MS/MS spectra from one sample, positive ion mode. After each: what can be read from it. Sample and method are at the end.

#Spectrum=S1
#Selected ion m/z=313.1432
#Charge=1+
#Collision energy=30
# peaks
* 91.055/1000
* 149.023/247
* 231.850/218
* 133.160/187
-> [M+H]+ of C19H20O4; probably Benzyl butyl phthalate, CCCCOC(=O)c1ccccc1C(=O)OCc1ccccc1 or a near isomer. Class: Benzene and substituted derivatives. Eluted at 54 s.
Possible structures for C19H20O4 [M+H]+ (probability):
- Benzyl butyl phthalate, CCCCOC(=O)c1ccccc1C(=O)OCc1ccccc1 (71%)
- not listed (29%)
Annotated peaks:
- 149.023: C8H5O3+
- 91.055: C7H7+

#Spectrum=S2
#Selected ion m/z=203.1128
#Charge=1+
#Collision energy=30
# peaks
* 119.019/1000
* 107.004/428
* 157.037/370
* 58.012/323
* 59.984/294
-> Probably not a sample metabolite as such: magnesium adduct ion, MgC8H19O4+. This scan alone may not settle the call. Eluted at 56 s.

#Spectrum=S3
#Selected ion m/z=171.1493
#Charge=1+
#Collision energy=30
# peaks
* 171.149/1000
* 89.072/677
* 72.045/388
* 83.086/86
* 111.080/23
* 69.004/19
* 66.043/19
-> Likely formula C9H18N2O ([M+H]+, ion C9H19N2O+). Eluted at 56 s.
Possible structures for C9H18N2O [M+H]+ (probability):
- 3-Cyclohexyl-1,1-dimethylurea, CN(C)C(=O)NC1CCCCC1 (28%)
- not listed (72%)
Annotated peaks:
- 171.149: C9H19N2O+ (precursor)
- 89.072: C3H9N2O+ (C6H10 lost)
- 83.086: C6H11+ (C3H8N2O lost)
- 72.045: C3H6NO+ (C6H13N lost)

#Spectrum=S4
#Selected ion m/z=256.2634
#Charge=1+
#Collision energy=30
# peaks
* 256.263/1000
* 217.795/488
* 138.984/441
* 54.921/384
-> Best ion formula, uncertain: C16H34NO+. The spectrum may be mixed. Eluted at 58 s.

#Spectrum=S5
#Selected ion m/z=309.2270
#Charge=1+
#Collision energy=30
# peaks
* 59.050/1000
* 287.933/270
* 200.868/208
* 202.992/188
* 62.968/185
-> Tentatively PPG (5), CC(O)COC(C)COC(C)COC(C)COC(C)CO (C15H32O6, [M+H]+). Eluted at 58 s.
Possible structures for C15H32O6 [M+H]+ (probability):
- PPG (5), CC(O)COC(C)COC(C)COC(C)COC(C)CO (67%)
- not listed (33%)
Annotated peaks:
- 59.050: C3H7O+

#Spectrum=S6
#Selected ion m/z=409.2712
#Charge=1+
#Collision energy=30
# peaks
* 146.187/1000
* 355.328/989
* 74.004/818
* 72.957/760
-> Ion formula C22H42KO4+; adduct and structure open. Another ion of the same compound would help confirm this. Some main peaks are unassigned, so the spectrum may be mixed. Eluted at 60 s.

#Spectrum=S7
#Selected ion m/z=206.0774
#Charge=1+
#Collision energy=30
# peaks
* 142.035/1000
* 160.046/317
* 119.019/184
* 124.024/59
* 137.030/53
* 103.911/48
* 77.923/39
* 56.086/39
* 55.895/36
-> Probably not a sample metabolite as such: magnesium adduct ion, MgC8H12N3O2+. Eluted at 60 s.

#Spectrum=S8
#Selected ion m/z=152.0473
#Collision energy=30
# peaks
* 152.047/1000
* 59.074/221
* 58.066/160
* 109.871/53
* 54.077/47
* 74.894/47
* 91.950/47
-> Ranked ion formulas (unconfirmed): C5H11ClNO2+ (score 0.10, explains 50%). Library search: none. Eluted at 60 s.

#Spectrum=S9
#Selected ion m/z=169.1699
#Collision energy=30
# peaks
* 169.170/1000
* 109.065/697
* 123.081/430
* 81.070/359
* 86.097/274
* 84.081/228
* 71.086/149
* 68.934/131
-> Ion formula C10H21N2+; adduct and structure open. This scan alone may not settle the call. The spectrum may be mixed. Eluted at 60 s.

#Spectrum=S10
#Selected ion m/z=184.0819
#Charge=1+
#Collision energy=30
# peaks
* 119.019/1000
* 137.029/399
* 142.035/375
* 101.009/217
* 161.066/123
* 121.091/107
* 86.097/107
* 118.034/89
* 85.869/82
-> Probably not a sample metabolite as such: magnesium adduct ion, MgC7H14NO3+. Eluted at 61 s.

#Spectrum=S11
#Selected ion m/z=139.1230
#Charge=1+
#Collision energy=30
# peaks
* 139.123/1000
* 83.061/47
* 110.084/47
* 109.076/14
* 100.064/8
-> Likely formula C8H14N2 ([M+H]+, ion C8H15N2+). Eluted at 61 s.
Annotated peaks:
- 139.123: C8H15N2+ (precursor)
- 109.076: C6H9N2+ (C2H6 lost)
- 83.061: C4H7N2+ (C4H8 lost)

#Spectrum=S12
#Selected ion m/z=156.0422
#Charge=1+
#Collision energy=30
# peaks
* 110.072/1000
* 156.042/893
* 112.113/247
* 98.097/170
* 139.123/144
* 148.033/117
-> No formula scored well. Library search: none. The spectrum may be mixed. Eluted at 61 s.

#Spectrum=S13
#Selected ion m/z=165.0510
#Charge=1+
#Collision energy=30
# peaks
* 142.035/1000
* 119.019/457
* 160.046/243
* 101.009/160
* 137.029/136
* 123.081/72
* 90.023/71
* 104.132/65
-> Probably not a sample metabolite as such: magnesium adduct ion, MgC6H9N2O2+. Eluted at 62 s.

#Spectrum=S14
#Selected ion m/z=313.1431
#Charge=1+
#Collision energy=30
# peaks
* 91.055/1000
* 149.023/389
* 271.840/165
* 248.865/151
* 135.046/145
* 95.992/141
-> [M+H]+ of C19H20O4; a weak lead is Benzyl butyl phthalate, CCCCOC(=O)c1ccccc1C(=O)OCc1ccccc1 or something close to it. Class: Benzene and substituted derivatives. Eluted at 63 s.
Possible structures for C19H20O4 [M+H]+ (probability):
- Benzyl butyl phthalate, CCCCOC(=O)c1ccccc1C(=O)OCc1ccccc1 (64%)
- not listed (36%)
Annotated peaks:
- 149.023: C8H5O3+
- 91.055: C7H7+

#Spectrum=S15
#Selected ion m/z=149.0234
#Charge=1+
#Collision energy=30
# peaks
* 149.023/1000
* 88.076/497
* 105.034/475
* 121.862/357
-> Best ion formula, uncertain: C8H5O3+. This scan alone may not settle the call. Eluted at 64 s.

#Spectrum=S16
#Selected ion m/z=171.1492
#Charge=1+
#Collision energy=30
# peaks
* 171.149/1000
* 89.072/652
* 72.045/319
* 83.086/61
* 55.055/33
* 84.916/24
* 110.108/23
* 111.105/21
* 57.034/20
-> Likely formula C9H18N2O ([M+H]+, ion C9H19N2O+). Eluted at 65 s.
Possible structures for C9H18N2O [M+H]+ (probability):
- 3-Cyclohexyl-1,1-dimethylurea, CN(C)C(=O)NC1CCCCC1 (28%)
- not listed (72%)
Annotated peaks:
- 171.149: C9H19N2O+ (precursor)
- 89.072: C3H9N2O+ (C6H10 lost)
- 83.086: C6H11+ (C3H8N2O lost)
- 72.045: C3H6NO+ (C6H13N lost)
- 55.055: C4H7+

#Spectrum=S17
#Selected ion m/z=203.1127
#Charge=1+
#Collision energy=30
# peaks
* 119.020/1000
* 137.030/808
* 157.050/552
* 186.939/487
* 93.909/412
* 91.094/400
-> Probably not a sample metabolite as such: magnesium adduct ion, MgC8H19O4+. This scan alone may not settle the call. Eluted at 65 s.

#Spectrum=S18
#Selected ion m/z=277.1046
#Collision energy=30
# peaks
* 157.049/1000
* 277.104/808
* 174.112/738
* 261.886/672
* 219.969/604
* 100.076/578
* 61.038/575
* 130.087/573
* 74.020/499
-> Best ion formula, uncertain: C10H22KO6+. Another ion of the same compound would help confirm this. Some main peaks are unassigned, so the spectrum may be mixed. The spectrum may be mixed. Eluted at 66 s.

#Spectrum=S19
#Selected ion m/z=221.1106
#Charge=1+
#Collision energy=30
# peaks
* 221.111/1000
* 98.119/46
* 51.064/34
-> Ion formula C12H17N2S+; adduct and structure open. This scan alone may not settle the call. Eluted at 66 s.

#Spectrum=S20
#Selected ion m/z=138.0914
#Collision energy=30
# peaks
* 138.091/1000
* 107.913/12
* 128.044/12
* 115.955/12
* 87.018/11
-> Best ion formula, uncertain: C8H12NO+. Eluted at 67 s.

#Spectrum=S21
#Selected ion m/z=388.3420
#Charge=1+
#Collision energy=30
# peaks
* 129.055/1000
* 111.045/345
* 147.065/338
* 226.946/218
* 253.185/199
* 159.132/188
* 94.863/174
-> Likely Di(2-ethylhexyl) adipate, CCCCC(CC)COC(=O)CCCCC(=O)OCC(CC)CCCC (C22H42O4, [M+NH4]+). Class: Fatty Acyls. Eluted at 68 s.
Possible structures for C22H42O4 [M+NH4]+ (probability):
- Di(2-ethylhexyl) adipate, CCCCC(CC)COC(=O)CCCCC(=O)OCC(CC)CCCC (84%)
- not listed (16%)
Annotated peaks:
- 147.065: C6H11O4+
- 129.055: C6H9O3+
- 111.045: C6H7O2+

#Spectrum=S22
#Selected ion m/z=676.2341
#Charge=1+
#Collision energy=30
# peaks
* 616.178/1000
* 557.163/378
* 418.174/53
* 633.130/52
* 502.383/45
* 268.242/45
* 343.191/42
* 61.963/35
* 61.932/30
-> Ranked ion formulas (unconfirmed): C43H34NO7+ (score 0.21, explains 74%); C31H38N3O14+ (score 0.15, explains 74%). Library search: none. Eluted at 69 s.

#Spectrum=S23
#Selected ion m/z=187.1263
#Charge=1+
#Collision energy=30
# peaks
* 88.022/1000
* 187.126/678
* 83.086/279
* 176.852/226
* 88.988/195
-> Best ion formula, uncertain: C9H19N2S+. Eluted at 69 s.
Possible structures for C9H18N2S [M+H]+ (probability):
- 3-cyclohexyl-1,1-dimethylthiourea, CN(C)C(=S)NC1CCCCC1 (12%)
- not listed (88%)
Annotated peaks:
- 187.126: C9H19N2S+ (precursor)
- 88.022: C3H6NS+ (C6H13N lost)
- 83.086: C6H11+

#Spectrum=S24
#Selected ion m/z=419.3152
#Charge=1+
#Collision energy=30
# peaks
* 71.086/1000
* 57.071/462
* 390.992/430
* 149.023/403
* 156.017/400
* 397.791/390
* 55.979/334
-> Likely formula C26H42O4 ([M+H]+, ion C26H43O4+). Class: Benzene and substituted derivatives. Eluted at 70 s.
Possible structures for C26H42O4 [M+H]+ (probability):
- Diisononyl phthalate, CC(C)CCCCCCOC(=O)c1ccccc1C(=O)OCCCCCCC(C)C (30%)
- Maxacalcitol, C=C1C(=CC=C2CCCC3(C)C2CCC3C(C)OCCC(C)(C)O)CC(O)CC1O (8%)
- Bis(3,5,5-trimethylhexyl) phthalate, CC(CCOC(=O)c1ccccc1C(=O)OCCC(C)CC(C)(C)C)CC(C)(C)C (4%)
- not listed (58%)
Annotated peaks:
- 149.023: C8H5O3+
- 71.086: C5H11+
- 57.071: C4H9+

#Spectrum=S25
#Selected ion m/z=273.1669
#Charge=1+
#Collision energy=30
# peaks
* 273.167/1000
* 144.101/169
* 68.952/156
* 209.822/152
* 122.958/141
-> Best ion formula, uncertain: C12H26NaO5+. Another ion of the same compound would help confirm this. Eluted at 70 s.

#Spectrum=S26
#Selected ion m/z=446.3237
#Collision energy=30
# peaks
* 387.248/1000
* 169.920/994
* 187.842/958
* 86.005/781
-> Ion formula C25H45NNaO4+; adduct and structure open. Another ion of the same compound would help confirm this. Some main peaks are unassigned, so the spectrum may be mixed. Eluted at 71 s.

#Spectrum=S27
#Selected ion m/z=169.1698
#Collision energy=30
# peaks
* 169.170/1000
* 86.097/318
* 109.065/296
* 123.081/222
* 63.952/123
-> Likely formula C10H20N2 ([M+H]+, ion C10H21N2+). Eluted at 71 s.

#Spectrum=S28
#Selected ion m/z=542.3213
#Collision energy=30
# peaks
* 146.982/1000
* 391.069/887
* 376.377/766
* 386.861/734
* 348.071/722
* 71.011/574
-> Ion formula C26H50NNaO7P+; adduct and structure open. Another ion of the same compound would help confirm this. Some main peaks are unassigned, so the spectrum may be mixed. Eluted at 71 s.

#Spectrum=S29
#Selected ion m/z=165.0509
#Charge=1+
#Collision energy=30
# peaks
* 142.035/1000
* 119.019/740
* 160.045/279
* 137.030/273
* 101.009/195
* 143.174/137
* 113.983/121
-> Probably not a sample metabolite as such: magnesium adduct ion, MgC6H9N2O2+. Eluted at 71 s.

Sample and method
Organism: Homo sapiens
MS platform: Thermo Q Exactive Orbitrap
Study design: Untargeted lipidomics of whole blood from patients with maple syrup urine disease (MSUD), MSUD patients after liver transplantation, and healthy controls. The study asks how blood lipid profiles differ between these groups.
Extract: methanol
Material: whole blood
Clinical group: MSUD after liver transplant
Method: reversed-phase C18, positive mode
This injection: disease state: MSUD with transplant
Study: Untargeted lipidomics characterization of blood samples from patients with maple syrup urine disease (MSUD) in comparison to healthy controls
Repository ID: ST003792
